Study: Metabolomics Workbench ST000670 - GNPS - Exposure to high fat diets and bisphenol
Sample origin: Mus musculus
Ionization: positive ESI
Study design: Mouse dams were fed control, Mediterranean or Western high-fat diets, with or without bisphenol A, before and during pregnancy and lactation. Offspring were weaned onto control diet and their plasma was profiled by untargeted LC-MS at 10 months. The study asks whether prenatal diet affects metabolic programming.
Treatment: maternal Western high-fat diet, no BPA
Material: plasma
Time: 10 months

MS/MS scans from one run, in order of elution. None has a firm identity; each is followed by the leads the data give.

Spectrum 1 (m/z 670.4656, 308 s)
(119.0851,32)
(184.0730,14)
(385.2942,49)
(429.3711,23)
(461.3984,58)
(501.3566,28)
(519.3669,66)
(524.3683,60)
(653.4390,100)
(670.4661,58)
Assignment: Tentative formulas, best first: C40H64NO7+ (86% of fragment height); C35H64N3O9+ (85% of fragment height). Precursor loses NH3 to 653.4390. Low-mass fragments fit 119.0851 C9H11+.

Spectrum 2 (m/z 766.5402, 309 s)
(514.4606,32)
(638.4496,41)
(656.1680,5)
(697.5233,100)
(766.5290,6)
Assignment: Ion formula probably C43H77NO8P+.

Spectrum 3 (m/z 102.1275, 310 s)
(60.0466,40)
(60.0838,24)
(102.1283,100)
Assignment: Ion formula probably C6H16N+.

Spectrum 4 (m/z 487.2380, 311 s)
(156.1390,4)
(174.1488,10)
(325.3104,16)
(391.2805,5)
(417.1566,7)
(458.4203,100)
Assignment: Ion formula probably C24H41O6P2+. A better scan would help confirm this. Much of the strong signal is not assigned to this ion.

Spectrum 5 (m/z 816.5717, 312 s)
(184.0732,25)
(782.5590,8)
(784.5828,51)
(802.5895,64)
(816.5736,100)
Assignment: Ion formula probably C44H83NO10P+.

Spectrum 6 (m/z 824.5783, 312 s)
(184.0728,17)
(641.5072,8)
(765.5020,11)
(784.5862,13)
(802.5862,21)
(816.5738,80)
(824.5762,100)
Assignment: Ion formula probably C46H83NO9P+. A better scan would help confirm this.

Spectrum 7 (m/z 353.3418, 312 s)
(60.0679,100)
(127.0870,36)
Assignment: Ion formula probably C23H45O2+. A better scan would help confirm this.

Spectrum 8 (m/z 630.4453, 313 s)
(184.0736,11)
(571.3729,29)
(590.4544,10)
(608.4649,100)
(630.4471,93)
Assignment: Ion formula probably C32H66NNaO7P+.
